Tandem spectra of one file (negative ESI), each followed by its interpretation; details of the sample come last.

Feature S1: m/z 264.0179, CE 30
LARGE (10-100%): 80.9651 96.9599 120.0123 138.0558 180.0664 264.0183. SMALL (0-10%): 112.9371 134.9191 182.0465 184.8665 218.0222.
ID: Tentative formulas, best first: C8H10NO7S- 0.84. The first would be C8H11NO7S as [M-H]-. Assuming C8H10NO7S-: peaks explained: 138.0558 C7H8NO2-, 120.0123 C3H6NO2S-, 96.9599 HO4S-, 80.9651 HO3S-. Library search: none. It comes off at 61 s.

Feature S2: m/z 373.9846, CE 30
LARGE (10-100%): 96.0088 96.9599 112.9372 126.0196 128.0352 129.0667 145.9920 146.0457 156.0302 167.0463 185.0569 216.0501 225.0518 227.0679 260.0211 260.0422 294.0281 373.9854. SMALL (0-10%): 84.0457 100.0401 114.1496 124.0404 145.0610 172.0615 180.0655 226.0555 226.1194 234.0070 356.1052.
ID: Precursor loses SO3 to 294.0281. Tentative formulas, best first: C11H9N3O8PS- 0.09. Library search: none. The spectrum may be mixed. It comes off at 62 s.

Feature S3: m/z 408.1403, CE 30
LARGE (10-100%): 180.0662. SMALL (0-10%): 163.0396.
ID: Best ion formula, uncertain: C18H22N3O8-. (p = 0.72). It comes off at 62 s.
Assigned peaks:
- 180.0662 C9H10NO3-

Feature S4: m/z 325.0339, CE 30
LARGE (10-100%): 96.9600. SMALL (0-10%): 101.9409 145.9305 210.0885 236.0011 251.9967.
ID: Best ion formula, uncertain: C9H13N2O9S-. (p = 0.60). It comes off at 63 s.
Assigned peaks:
- 96.9600 HO4S-
Structure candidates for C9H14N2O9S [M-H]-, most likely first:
- O=C1CCN(C2OC(COS(=O)(=O)O)C(O)C2O)C(=O)N1 (in silico), p=0.12
- not listed, p=0.88

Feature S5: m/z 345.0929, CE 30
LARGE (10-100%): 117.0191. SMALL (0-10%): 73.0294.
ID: No formula scored well. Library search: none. It comes off at 63 s.

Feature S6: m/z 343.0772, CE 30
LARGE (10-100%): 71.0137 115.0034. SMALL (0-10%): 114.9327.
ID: No formula scored well. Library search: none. It comes off at 64 s.

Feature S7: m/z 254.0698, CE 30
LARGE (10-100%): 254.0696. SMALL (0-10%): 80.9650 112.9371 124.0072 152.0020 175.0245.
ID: Likely CC(C)(CO)C(O)C(=O)NCCS(=O)(=O)O (C8H17NO6S, [M-H]-). Class: Fatty Acyls. (p = 0.77). It comes off at 64 s.
Assigned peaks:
- 254.0696 C8H16NO6S- precursor
- 175.0245 C6H7O6-
- 152.0020 C3H6NO4S-
- 124.0072 C2H6NO3S- taurine
- 80.9650 HO3S-
Structure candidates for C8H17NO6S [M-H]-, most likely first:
- CC(C)(CO)C(O)C(=O)NCCS(=O)(=O)O, p=0.77
- not listed, p=0.23

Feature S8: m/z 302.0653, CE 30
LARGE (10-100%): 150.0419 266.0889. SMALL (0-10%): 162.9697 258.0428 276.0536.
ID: Tentatively 2'-Deoxyguanosine, N=c1nc(O)c2ncn(C3CC(O)C(CO)O3)c2[nH]1 (C10H13N5O4, [M+Cl]-). (p = 0.64). It comes off at 64 s.
Assigned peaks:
- 266.0889 C10H12N5O4-
- 150.0419 C5H4N5O-
Structure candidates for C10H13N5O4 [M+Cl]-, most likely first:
- 2'-Deoxyguanosine, N=c1nc(O)c2ncn(C3CC(O)C(CO)O3)c2[nH]1, p=0.64
- not listed, p=0.36

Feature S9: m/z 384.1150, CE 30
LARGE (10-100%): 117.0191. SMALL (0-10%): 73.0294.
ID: Tentative formulas, best first: C14H26NO7S2- 0.14; C13H22NO12- 0.11. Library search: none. It comes off at 65 s.

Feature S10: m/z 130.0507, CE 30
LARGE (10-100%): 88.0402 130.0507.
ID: C5H8NO3-; most likely C5H9NO3 as [M-H]-. No structure assigned. This scan alone may not settle the call. (p = 0.81). It comes off at 65 s.
Assigned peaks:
- 130.0507 C5H8NO3- precursor
- 88.0402 C3H6NO2-
Structure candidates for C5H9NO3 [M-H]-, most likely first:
- N-acetylalanine, CC(=O)NC(C)C(=O)O, p=0.37
- 2-(1-hydroxyethenylamino)propanoic acid, C=C(O)NC(C)C(=O)O, p=0.10
- N-Acetyl-beta-alanine, CC(=O)NCCC(=O)O, p=0.09
- not listed, p=0.44

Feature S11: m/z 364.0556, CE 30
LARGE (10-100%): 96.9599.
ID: Likely inorganic or metal-containing ion. This scan alone may not settle the call. (p = 0.78). It comes off at 65 s.

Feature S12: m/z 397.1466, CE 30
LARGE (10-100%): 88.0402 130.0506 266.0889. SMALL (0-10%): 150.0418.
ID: No formula scored well. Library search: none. It comes off at 65 s.

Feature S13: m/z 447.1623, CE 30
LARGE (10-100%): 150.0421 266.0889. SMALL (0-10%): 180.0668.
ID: No formula scored well. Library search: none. It comes off at 65 s.

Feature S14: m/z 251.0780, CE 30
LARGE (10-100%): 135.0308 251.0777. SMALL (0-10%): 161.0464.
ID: Likely Deoxyinosine, O=c1[nH]cnc2c1ncn2C1CC(O)C(CO)O1 (C10H12N4O4, [M-H]-). Class: Purine nucleosides. (p = 0.75). It comes off at 65 s.
Assigned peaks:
- 251.0777 C10H11N4O4- precursor
- 161.0464 C7H5N4O-
- 135.0308 C5H3N4O-
Structure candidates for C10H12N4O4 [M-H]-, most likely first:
- Deoxyinosine, O=c1[nH]cnc2c1ncn2C1CC(O)C(CO)O1, p=0.75
- not listed, p=0.25

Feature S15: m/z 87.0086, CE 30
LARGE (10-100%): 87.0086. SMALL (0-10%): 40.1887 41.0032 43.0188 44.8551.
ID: Composition C3H3O3-; not identified further. (p = 1.00). It comes off at 65 s.
Assigned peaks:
- 87.0086 C3H3O3- precursor
- 43.0188 C2H3O-
- 41.0032 C2HO-

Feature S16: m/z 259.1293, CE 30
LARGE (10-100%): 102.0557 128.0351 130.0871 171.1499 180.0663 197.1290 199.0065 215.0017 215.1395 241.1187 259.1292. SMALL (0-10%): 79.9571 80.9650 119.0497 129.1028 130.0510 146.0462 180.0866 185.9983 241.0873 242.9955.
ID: Tentatively Leu-Glu, CC(C)CC(N)C(=O)NC(CCC(=O)O)C(=O)O or a related isomer (C11H20N2O5, [M-H]-). Class: Carboxylic acids and derivatives. (p = 0.66). It comes off at 66 s.
Assigned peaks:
- 259.1292 C11H19N2O5- precursor
- 241.1187 C11H17N2O4-
- 215.1395 C10H19N2O3-
- 197.1290 C10H17N2O2-
- 180.0663 C9H10NO3-
- 171.1499 C9H19N2O-
- 146.0462 C5H8NO4-
- 130.0871 C6H12NO2-
- 130.0510 C5H8NO3-
- 129.1028 C6H13N2O-
- 128.0351 C5H6NO3-
- 119.0497 C8H7O-
- 102.0557 C4H8NO2-
Structure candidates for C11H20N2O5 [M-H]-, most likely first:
- Leu-Glu, CC(C)CC(N)C(=O)NC(CCC(=O)O)C(=O)O, p=0.10
- Isoleucylglutamate, CCC(C)C(N)C(=O)NC(CCC(=O)O)C(=O)O, p=0.07
- not listed, p=0.83

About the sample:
Organism or sample type: Mus musculus
Instrument: Thermo Orbitrap Exploris 120
Strain: C57BL/6J
Material: ileal contents
Extract: 80% methanol-water
Time: 8 weeks
Dose: 0 mg/kg
Treatment: saline control (gavage)
Title: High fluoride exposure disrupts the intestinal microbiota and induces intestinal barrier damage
